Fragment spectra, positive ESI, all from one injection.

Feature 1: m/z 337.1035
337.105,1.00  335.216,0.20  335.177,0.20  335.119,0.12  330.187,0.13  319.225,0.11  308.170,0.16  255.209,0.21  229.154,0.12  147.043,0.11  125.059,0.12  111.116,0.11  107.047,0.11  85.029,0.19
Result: Ion formula C18H18NaO5+; adduct and structure open. This ion alone may not settle the call. Retention time: 287 s.

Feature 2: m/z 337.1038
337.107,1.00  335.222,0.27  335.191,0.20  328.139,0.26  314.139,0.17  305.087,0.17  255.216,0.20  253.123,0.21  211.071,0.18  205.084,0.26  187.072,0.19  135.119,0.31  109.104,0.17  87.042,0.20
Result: Ion formula C18H18NaO5+; adduct and structure open. This ion alone may not settle the call. Retention time: 288 s.

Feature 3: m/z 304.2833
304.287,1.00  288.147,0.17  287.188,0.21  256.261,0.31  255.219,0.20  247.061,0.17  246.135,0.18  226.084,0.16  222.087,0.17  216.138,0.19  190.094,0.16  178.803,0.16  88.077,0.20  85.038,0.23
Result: Tentative composition C17H38NO3+. A better scan would help confirm this. Some main peaks are unassigned, so the spectrum may be mixed. Retention time: 290 s.

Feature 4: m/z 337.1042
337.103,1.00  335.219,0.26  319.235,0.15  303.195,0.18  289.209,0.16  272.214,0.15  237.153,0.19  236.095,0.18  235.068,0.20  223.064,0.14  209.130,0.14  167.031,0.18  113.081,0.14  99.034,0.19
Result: Ion formula C18H18NaO5+; adduct and structure open. This ion alone may not settle the call. Some main peaks are unassigned, so the spectrum may be mixed. Retention time: 291 s.

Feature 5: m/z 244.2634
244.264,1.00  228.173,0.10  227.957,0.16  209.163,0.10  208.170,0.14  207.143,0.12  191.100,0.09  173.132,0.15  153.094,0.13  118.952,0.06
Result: Tentative composition C15H34NO+. A better scan would help confirm this. Retention time: 293 s.

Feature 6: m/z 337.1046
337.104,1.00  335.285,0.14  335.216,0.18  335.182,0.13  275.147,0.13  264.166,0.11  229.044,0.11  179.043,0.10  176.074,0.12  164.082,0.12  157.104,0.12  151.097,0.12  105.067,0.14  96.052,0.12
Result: Ion formula C18H18NaO5+; adduct and structure open. This ion alone may not settle the call. Retention time: 293 s.

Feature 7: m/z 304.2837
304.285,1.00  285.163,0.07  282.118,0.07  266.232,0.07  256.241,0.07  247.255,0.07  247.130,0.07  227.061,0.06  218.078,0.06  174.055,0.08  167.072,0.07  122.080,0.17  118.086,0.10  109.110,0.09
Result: Tentative composition C17H38NO3+. A better scan would help confirm this. Retention time: 294 s.

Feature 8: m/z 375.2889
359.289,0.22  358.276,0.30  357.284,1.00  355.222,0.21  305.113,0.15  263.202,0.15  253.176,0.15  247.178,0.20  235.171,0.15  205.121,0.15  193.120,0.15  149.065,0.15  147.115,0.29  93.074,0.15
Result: Tentative composition C24H39O3+. Some main peaks are unassigned, so the spectrum may be mixed. Retention time: 294 s.

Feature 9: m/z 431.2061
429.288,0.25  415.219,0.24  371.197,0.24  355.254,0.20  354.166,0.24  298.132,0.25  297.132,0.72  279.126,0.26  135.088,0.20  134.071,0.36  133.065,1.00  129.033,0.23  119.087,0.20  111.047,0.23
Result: Tentative composition C24H31O7+. A better scan would help confirm this. Some main peaks are unassigned, so the spectrum may be mixed. Retention time: 298 s.

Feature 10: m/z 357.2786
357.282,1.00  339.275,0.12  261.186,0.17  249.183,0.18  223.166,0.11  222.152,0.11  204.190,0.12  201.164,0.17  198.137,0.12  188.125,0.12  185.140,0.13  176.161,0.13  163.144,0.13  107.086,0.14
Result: Tentative composition C24H37O2+. Retention time: 300 s.

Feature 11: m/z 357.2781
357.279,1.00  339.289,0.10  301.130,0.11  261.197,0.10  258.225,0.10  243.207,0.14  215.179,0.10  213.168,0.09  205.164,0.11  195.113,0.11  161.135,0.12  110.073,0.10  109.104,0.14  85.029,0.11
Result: Tentative composition C19H37N2O4+. A better scan would help confirm this. Retention time: 301 s.

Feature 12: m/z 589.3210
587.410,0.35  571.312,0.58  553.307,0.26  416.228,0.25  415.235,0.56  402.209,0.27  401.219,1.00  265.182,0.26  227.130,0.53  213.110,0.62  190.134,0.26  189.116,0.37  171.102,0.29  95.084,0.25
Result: Tentative composition C29H49O12+. Retention time: 304 s.
Peak formulas, by exact mass: 571.312 = C29H47O11+; 553.307 = C29H45O10+; 415.235 = C21H35O8+; 401.219 = C20H33O8+; 265.182 = C16H25O3+; 227.130 = C12H19O4+; 213.110 = C11H17O4+; 171.102 = C9H15O3+; 95.084 = C7H11+

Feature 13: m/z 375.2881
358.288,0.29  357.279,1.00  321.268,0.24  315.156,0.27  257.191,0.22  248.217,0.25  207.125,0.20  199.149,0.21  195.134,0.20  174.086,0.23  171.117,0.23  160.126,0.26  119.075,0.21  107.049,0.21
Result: Tentative composition C24H39O3+. Some main peaks are unassigned, so the spectrum may be mixed. Retention time: 304 s.

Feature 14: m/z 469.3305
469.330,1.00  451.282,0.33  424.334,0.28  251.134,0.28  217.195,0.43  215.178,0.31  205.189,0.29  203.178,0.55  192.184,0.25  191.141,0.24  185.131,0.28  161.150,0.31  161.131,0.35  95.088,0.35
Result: Tentative composition C30H45O4+. Some main peaks are unassigned, so the spectrum may be mixed. Retention time: 305 s.

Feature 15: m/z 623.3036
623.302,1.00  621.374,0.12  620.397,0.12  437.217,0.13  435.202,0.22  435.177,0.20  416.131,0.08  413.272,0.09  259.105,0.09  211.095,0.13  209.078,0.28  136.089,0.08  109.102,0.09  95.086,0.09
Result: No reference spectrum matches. No formula scored well. Fragments with one fitting formula: 109.102 C8H13+, 95.086 C7H11+. Retention time: 305 s.

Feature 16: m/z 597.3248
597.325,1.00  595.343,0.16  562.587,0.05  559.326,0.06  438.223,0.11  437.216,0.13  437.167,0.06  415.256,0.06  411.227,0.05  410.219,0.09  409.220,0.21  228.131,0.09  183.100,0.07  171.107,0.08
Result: Tentative composition C29H50NaO11+. Retention time: 307 s.
Peak formulas, by exact mass: 597.325 = precursor; 437.216 = C21H34NaO8+; 415.256 = C18H39O10+; 411.227 = C18H35O10+

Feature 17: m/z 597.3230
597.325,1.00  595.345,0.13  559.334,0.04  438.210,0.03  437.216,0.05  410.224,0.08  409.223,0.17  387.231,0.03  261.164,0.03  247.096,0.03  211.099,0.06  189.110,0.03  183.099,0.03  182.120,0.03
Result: Tentative composition C29H50NaO11+. Retention time: 308 s.
Peak formulas, by exact mass: 597.325 = precursor; 437.216 = C21H34NaO8+; 387.231 = C18H36NaO7+; 183.099 = C8H16NaO3+

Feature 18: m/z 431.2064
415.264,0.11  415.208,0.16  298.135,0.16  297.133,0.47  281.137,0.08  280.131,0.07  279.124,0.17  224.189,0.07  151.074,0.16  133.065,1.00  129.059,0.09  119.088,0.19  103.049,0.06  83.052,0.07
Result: Tentative composition C24H31O7+. Confidence 0.58. Retention time: 309 s.
Peak formulas, by exact mass: 297.133 = C15H21O6+; 281.137 = C15H21O5+; 279.124 = C15H19O5+; 151.074 = C9H11O2+; 133.065 = C9H9O+

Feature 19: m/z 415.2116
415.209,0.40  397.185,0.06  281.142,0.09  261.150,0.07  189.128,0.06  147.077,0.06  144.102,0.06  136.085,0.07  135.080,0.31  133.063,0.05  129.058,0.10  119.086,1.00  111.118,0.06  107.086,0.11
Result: Likely formula C24H30O6 ([M+H]+, ion C24H31O6+). Confidence 0.82. Retention time: 309 s.
Peak formulas, by exact mass: 415.209 = precursor; 281.142 = C15H21O5+; 261.150 = C16H21O3+; 189.128 = C13H17O+; 135.080 = C9H11O+; 133.063 = C9H9O+; 119.086 = C9H11+; 111.118 = C8H15+; 107.086 = C8H11+

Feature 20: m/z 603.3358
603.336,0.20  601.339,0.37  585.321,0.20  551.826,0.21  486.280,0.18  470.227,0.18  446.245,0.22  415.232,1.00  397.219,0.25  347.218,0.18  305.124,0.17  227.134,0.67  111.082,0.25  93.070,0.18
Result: Ion formula C30H51O12+; adduct and structure open. A better scan would help confirm this. Retention time: 316 s.

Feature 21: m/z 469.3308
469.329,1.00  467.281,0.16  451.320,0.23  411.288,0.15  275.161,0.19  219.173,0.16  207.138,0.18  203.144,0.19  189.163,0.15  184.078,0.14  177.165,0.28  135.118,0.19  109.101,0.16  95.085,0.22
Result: Tentative composition C30H45O4+. Retention time: 317 s.

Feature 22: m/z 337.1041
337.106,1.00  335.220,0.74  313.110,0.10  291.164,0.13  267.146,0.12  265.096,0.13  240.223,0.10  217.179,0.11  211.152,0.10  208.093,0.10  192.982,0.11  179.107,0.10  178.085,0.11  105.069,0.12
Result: Tentative composition C18H18NaO5+. This ion alone may not settle the call. Retention time: 320 s.

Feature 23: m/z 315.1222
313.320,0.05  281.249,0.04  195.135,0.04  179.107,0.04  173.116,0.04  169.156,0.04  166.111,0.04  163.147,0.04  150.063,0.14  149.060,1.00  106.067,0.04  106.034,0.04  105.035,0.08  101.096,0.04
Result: Tentative composition C18H19O5+. Confidence 0.60. Retention time: 321 s.
Chance of each structure for C18H18O5 [M+H]+: Diethylene glycol dibenzoate, O=C(OCCOCCOC(=O)c1ccccc1)c1ccccc1 29%; something else 71%
Peak formulas, by exact mass: 179.107 = C11H15O2+; 149.060 = C9H9O2+; 105.035 = C7H5O+; 101.096 = C6H13O+

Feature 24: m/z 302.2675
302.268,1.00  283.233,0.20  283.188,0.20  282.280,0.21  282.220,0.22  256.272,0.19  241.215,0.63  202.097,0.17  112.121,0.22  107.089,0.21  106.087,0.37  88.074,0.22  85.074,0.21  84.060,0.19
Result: Tentative composition C17H36NO3+. Some main peaks are unassigned, so the spectrum may be mixed. Retention time: 326 s.

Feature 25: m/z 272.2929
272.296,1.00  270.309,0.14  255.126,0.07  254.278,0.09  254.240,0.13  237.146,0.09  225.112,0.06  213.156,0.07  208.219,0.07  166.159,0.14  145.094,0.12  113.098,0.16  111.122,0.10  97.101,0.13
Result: Tentative composition C17H38NO+. A better scan would help confirm this. Retention time: 328 s.

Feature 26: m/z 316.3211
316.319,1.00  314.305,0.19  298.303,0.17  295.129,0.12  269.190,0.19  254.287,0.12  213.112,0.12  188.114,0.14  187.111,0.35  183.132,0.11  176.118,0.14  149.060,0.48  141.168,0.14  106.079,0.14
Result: Tentative composition C19H42NO2+. A better scan would help confirm this. Retention time: 338 s.

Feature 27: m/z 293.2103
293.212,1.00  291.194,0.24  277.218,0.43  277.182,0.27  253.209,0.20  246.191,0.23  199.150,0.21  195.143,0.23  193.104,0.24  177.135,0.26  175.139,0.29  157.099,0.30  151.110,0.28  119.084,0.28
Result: Tentative composition C18H29O3+. A better scan would help confirm this. Retention time: 338 s.

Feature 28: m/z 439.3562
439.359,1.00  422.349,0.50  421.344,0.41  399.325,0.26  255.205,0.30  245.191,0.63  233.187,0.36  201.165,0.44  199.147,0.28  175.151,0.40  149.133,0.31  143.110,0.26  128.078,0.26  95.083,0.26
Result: Tentative composition C30H47O2+. Some main peaks are unassigned, so the spectrum may be mixed. Retention time: 345 s.

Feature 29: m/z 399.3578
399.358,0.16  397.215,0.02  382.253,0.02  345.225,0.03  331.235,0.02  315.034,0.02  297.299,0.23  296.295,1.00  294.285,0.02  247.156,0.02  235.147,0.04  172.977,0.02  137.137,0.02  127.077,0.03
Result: Tentative composition C23H47N2O3+. Likely class: Carboxylic acids and derivatives. Confidence 0.69. Retention time: 348 s.
Chance of each structure for C23H46N2O3 [M+H]+: pendecamaine, CCCCCCCCCCCCCCCC(=O)NCCC[N+](C)(C)CC(=O)[O-] 49%; something else 51%
Peak formulas, by exact mass: 399.358 = precursor; 296.295 = C19H38NO+

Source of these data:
Organism listed for the study: Homo sapiens
MS platform: maXis
Sample metadata: time: Week 11; material: shirt swab; method: reverse phase C18, positive ESI, Maxis Impact II
Data set: Lululemon clothes study
MassIVE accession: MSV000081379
